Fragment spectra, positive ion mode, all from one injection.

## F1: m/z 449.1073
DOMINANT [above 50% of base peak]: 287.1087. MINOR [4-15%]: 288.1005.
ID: Best ion formula, uncertain: C21H21O11+. This scan alone may not settle the call. Eluted at 23.8 min. CE 35.

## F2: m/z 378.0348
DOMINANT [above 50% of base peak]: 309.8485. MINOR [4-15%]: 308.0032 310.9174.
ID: Reads as inorganic or metal-containing ion. This scan alone may not settle the call. Eluted at 23.8 min. CE 35.

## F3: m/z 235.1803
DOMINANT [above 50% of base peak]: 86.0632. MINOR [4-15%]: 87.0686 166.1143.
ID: Best ion formula, uncertain: C14H23N2O+. Much of the strong signal is not assigned to this ion. Eluted at 23.6 min. CE 35.

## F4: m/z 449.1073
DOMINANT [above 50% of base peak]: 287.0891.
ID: Best ion formula, uncertain: C21H21O11+. This scan alone may not settle the call. Eluted at 23.8 min. CE 35.
Peak formulas, by exact mass: 287.0891 C16H15O5+

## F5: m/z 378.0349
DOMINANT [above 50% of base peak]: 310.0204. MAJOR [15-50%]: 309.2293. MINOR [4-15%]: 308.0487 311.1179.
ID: Reads as inorganic or metal-containing ion. This scan alone may not settle the call. Eluted at 23.3 min. CE 35.

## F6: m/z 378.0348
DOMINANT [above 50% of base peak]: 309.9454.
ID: Reads as inorganic or metal-containing ion. This scan alone may not settle the call. Eluted at 23.3 min. CE 35.

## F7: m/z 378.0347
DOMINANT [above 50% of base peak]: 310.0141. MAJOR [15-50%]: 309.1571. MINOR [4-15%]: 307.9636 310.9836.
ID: Reads as inorganic or metal-containing ion. This scan alone may not settle the call. Eluted at 23.7 min. CE 35.

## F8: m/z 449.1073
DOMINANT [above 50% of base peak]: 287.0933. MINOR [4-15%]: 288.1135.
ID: Best ion formula, uncertain: C21H21O11+. This scan alone may not settle the call. Eluted at 23.8 min. CE 35.
Peak formulas, by exact mass: 287.0933 C16H15O5+

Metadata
Listed for the study as a whole: Jatropha curcas, blank sample
Acquired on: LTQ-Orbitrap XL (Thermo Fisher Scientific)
Run details: organism: Jatropha curcas; dev stage: stage 1 (female flower-buds); isolate: KDRI2022_SE15_JC0001
Project: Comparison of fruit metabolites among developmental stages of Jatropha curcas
